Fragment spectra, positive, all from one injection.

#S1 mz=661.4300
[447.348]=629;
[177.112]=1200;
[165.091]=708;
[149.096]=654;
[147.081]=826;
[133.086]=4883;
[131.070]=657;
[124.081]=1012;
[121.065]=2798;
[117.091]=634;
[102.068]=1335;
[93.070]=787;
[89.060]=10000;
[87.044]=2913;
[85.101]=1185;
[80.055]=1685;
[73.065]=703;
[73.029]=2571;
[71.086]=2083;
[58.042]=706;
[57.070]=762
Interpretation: Low-mass fragments fit 133.086 C6H13O3+, 121.065 C8H9O+, 89.060 C4H9O2+, 87.044 C4H7O2+, 73.029 C3H5O2+. Commonly read as 133.086 (polyethylene glycol unit), 89.060 (polyethylene glycol unit), though other structures fit. Ranked ion formulas (unconfirmed): C38H61O9+ 0.68. The first would be C38H60O9 as [M+H]+. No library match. RT = 4.6 min

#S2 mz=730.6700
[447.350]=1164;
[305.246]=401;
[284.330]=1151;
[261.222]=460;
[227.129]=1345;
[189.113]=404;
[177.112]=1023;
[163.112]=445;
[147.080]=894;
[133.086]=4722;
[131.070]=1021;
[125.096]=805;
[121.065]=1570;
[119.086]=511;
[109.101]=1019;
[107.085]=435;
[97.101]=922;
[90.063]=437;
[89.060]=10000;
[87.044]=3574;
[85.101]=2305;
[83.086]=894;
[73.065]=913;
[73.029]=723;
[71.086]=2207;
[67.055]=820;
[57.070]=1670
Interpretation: Low-mass fragments fit 133.086 C6H13O3+, 89.060 C4H9O2+, 87.044 C4H7O2+, 85.101 C6H13+, 71.086 C5H11+. Commonly read as 133.086 (polyethylene glycol unit), 89.060 (polyethylene glycol unit), though other structures fit. Formula: undetermined. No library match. RT = 4.6 min

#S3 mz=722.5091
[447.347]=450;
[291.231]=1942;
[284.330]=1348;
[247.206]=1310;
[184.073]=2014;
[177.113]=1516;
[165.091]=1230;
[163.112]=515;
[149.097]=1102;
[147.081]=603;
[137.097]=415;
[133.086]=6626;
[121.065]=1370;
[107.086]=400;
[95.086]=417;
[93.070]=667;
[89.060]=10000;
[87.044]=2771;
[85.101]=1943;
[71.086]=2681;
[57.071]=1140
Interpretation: Likely formula C37H68O12 ([M+NH4]+, ion C37H72NO12+). Confidence 0.74. RT = 4.7 min.
Candidates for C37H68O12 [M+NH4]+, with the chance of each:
CCCCCCCCCc1ccc(OCCOCCOCCOCCOCCOCCOCCOCCOCCOCCOCCO)cc1 (0.26)
CCCCCCC(C)(C)c1ccc(OCCOCCOCCOCCOCCOCCOCCOCCOCCOCCOCCO)cc1 (0.08)
not listed (0.66)

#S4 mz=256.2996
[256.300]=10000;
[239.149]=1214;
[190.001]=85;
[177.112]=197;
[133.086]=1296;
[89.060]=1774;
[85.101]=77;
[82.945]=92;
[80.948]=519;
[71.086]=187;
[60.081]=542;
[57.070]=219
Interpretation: Tentative composition C17H38N+. The call may need more than this one scan. RT = 5.3 min

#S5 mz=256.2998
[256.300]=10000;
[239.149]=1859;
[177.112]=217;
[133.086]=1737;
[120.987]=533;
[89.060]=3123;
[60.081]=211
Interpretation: Low-mass fragments fit 60.081 C3H10N+. Formula: undetermined. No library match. RT = 7.7 min

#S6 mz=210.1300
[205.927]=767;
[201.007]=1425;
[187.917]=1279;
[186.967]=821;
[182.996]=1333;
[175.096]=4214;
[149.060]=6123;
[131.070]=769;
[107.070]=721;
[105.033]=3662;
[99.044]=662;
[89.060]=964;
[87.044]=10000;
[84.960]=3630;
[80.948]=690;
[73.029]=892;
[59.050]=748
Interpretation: Formula: undetermined. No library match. RT = 8.6 min

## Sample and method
Source given for the study: environmental samples
Acquired on: Q Exactive
Preparation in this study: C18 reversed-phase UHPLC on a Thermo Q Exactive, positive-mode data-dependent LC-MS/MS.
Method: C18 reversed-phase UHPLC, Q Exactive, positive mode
Study: EMP 500 Metabolomics
Repository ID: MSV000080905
